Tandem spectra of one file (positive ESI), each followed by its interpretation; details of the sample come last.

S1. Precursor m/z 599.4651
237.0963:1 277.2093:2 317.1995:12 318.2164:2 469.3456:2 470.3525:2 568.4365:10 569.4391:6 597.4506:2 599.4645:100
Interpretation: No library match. Tentative formulas, best first: C33H63N2O7+ (score 0.26, explains 61%). Elutes at 8.5 min.

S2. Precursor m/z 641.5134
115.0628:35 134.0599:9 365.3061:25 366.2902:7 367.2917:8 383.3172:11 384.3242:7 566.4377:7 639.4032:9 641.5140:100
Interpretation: Ion formula probably C39H70NaO5+. This scan alone may not settle the call. Elutes at 8.8 min.

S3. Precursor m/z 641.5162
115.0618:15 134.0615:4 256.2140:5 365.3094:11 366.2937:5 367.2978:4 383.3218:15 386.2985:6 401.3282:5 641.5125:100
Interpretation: Ion formula probably C39H70NaO5+. This scan alone may not settle the call. Elutes at 8.8 min.

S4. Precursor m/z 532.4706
151.0887:1 294.2321:1 376.3483:1 402.3661:1 514.4589:15[C32H61NNaO2+ (loss of H2O)] 515.4631:6 516.4666:1 532.4700:100[C32H63NNaO3+ (precursor)]
Interpretation: Ion C32H63NNaO3+, likely [M+Na]+ of C32H63NO3; structure open. Class: Sphingolipids. (p = 0.84). Elutes at 8.4 min.

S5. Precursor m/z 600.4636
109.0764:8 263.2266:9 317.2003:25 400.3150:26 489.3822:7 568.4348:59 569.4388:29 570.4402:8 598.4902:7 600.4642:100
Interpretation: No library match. No formula scored well. Precursor loses CH4O to 568.4348. Low-mass fragments fit 109.0764 C6H9N2+. Elutes at 8.7 min.

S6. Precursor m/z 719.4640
120.9424:25 439.2175:7 599.5026:63[C37H68NaO4+] 600.5052:31 601.5121:7 621.4850:100[C39H66NaO4+ (loss of H3PO4)] 622.4887:40 623.4938:11 700.5316:12 719.4626:42[C39H69NaO8P+ (precursor)]
Interpretation: Ion formula probably C39H69NaO8P+. (p = 0.51). Elutes at 8.2 min.

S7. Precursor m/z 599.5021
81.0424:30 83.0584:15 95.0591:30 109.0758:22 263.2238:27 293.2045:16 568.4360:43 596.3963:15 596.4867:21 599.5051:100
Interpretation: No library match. No formula scored well. Low-mass fragments fit 109.0758 C6H9N2+. Elutes at 8.3 min.

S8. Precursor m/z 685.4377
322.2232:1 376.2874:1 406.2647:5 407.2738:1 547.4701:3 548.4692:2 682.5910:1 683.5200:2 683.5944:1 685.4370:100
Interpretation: Ion formula probably C42H63NaO4P+. Another ion of the same compound would help confirm this. Elutes at 8.4 min.

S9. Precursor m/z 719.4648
120.9429:24 263.2235:10 551.3253:8 599.5032:71[C37H68NaO4+] 600.5065:27 601.5137:9 621.4850:100[C39H66NaO4+ (loss of H3PO4)] 622.4888:42 623.4944:9 719.4650:44[C39H69NaO8P+ (precursor)]
Interpretation: A weak lead: PA 36:4, C39H69O8P, [M+Na]+. (p = 0.50). Elutes at 8.5 min.

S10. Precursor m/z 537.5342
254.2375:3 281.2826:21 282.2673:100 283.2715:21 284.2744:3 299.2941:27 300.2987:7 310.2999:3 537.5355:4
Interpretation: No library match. Tentative formulas, best first: C34H69N2O2+ (score 0.14, explains 64%). Elutes at 8.7 min.

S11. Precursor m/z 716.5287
95.0585:5 120.9428:17 263.2228:11[C14H31O4+] 293.1997:20 439.2155:6 457.2238:5 599.5029:74 600.5077:24 621.4856:100[C34H70O7P+ (loss of C5H5NO)] 622.4897:30
Interpretation: A weak lead: PE 34:2, C39H74NO8P, [M+H]+. This scan alone may not settle the call. (p = 0.56). Elutes at 9.0 min.

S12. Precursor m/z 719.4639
120.9424:27 263.2244:9 599.5034:61[C37H68NaO4+] 600.5072:32 621.4846:100[C39H66NaO4+ (loss of H3PO4)] 622.4882:45 623.4924:10 700.5342:12 716.5638:8 719.4645:41[C39H69NaO8P+ (precursor)]
Interpretation: Ion formula probably C39H69NaO8P+. (p = 0.51). Elutes at 8.2 min.

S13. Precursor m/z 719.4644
120.9426:27 263.2227:7[C14H31O4+] 439.2157:6 599.5038:65[C37H68NaO4+] 600.5054:24 621.4850:100[C39H66NaO4+ (loss of H3PO4)] 622.4877:40 623.4919:11 700.5334:7 719.4644:44[C39H69NaO8P+ (precursor)]
Interpretation: A weak lead: PA 36:4, C39H69O8P, [M+Na]+. (p = 0.50). Elutes at 8.4 min.

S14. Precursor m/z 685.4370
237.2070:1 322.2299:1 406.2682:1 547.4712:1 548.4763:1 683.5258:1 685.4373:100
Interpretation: Ion formula probably C42H63NaO4P+. Another ion of the same compound would help confirm this. Elutes at 8.5 min.

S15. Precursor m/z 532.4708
109.0761:1 133.0777:1 276.2253:1 278.2707:2 294.2309:2 376.3473:1 514.4594:15[C32H61NNaO2+ (loss of H2O)] 515.4623:6 516.4645:1 532.4705:100[C32H63NNaO3+ (precursor)]
Interpretation: Ion C32H63NNaO3+, likely [M+Na]+ of C32H63NO3; structure open. Class: Sphingolipids. (p = 0.82). Elutes at 8.3 min.

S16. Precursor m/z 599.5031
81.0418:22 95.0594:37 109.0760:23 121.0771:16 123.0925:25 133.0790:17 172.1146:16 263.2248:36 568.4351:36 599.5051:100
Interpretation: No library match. No formula scored well. Low-mass fragments fit 123.0925 C7H11N2+, 109.0760 C6H9N2+. Elutes at 8.2 min.

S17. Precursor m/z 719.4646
120.9427:20 495.2617:19 551.3271:22 599.5035:65[C37H68NaO4+] 600.5063:27 607.3913:20 621.4847:100[C39H66NaO4+ (loss of H3PO4)] 622.4875:44 663.4543:11 719.4640:42[C39H69NaO8P+ (precursor)]
Interpretation: Ion formula probably C39H69NaO8P+. (p = 0.51). Elutes at 8.5 min.

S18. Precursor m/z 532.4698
133.0779:2 135.0943:1 151.0894:1 250.2391:3 294.2380:1 307.1014:1 514.4588:14[C32H61NNaO2+ (loss of H2O)] 515.4614:5 516.4568:1 532.4705:100[C32H63NNaO3+ (precursor)]
Interpretation: Ion C32H63NNaO3+, likely [M+Na]+ of C32H63NO3; structure open. Class: Sphingolipids. (p = 0.80). Elutes at 8.4 min.

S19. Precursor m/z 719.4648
120.9426:19 263.2234:8 495.2607:8 551.3268:9 599.5025:53[C37H68NaO4+] 600.5052:25 621.4855:100[C39H66NaO4+ (loss of H3PO4)] 622.4882:39 623.4901:8 719.4657:45[C39H69NaO8P+ (precursor)]
Interpretation: A weak lead: PA 36:4, C39H69O8P, [M+Na]+. (p = 0.50). Elutes at 8.5 min.

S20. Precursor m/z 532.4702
278.2730:1 294.2350:1 362.3350:1 376.3517:1 514.4609:12[C32H61NNaO2+ (loss of H2O)] 515.4626:5 516.4681:1 532.4702:100[C32H63NNaO3+ (precursor)]
Interpretation: Ion C32H63NNaO3+, likely [M+Na]+ of C32H63NO3; structure open. Class: Sphingolipids. (p = 0.83). Elutes at 8.3 min.

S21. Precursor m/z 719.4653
120.9429:21 263.2238:9 599.5022:71[C37H68NaO4+] 600.5059:28 601.5101:8 621.4858:100[C39H66NaO4+ (loss of H3PO4)] 622.4889:42 623.4912:9 700.5309:8 719.4634:47[C39H69NaO8P+ (precursor)]
Interpretation: A weak lead: PA 36:4, C39H69O8P, [M+Na]+. (p = 0.51). Elutes at 8.4 min.

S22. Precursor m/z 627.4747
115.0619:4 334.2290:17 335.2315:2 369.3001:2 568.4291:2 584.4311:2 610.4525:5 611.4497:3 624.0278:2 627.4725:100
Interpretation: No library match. Tentative formulas, best first: C38H63N2O5+ (score 0.22, explains 66%). Elutes at 8.2 min.

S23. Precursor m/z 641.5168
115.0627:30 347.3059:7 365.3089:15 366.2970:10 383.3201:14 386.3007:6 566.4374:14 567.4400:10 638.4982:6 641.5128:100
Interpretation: Ion formula probably C39H70NaO5+. This scan alone may not settle the call. Elutes at 8.9 min.

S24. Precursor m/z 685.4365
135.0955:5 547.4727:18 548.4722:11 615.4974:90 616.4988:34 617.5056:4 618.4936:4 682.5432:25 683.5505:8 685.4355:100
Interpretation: Ion formula probably C42H63NaO4P+. Another ion of the same compound would help confirm this. Much of the strong signal is not assigned to this ion. Elutes at 8.6 min.

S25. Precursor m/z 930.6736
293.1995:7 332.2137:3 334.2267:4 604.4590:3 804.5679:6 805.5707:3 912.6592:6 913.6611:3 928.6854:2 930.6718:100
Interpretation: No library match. No formula scored well. Precursor loses H2O to 912.6592. Elutes at 8.3 min.

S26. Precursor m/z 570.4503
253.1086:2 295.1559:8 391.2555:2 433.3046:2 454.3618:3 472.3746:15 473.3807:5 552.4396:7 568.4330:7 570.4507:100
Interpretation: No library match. Tentative formulas, best first: C31H60N3O6+ (score 0.32, explains 84%). Precursor loses H2O to 552.4396. Elutes at 8.2 min.

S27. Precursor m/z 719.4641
120.9423:25 599.5020:63[C37H68NaO4+] 600.5090:28 601.5125:10 621.4838:100[C39H66NaO4+ (loss of H3PO4)] 622.4894:42 623.4935:11 700.5311:21 717.5521:10 719.4626:44[C39H69NaO8P+ (precursor)]
Interpretation: Ion formula probably C39H69NaO8P+. (p = 0.51). Elutes at 8.1 min.

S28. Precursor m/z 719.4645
120.9430:20 263.2247:12 439.2148:11 599.5033:53[C37H68NaO4+] 600.5073:24 621.4849:100[C39H66NaO4+ (loss of H3PO4)] 622.4891:49 700.5363:14 716.5262:11 719.4617:45[C39H69NaO8P+ (precursor)]
Interpretation: Ion formula probably C39H69NaO8P+. (p = 0.51). Elutes at 8.1 min.

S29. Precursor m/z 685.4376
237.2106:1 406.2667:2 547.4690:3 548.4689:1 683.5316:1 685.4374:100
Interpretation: Ion formula probably C42H63NaO4P+. Another ion of the same compound would help confirm this. Elutes at 8.5 min.

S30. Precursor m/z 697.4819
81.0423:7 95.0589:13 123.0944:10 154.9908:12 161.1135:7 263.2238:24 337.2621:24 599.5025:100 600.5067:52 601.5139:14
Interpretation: Ion C39H70O8P+, likely [M+H]+ of C39H69O8P; structure open. Elutes at 8.8 min.

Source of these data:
Organism: Ramariopsis kunzei
MS platform: impact HD
Study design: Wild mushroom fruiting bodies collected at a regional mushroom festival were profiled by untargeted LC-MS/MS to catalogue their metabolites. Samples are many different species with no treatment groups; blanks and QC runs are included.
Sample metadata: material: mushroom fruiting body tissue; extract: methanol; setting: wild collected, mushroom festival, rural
Title: Mount Pisgah Mushrooms 2019 Samples
MassIVE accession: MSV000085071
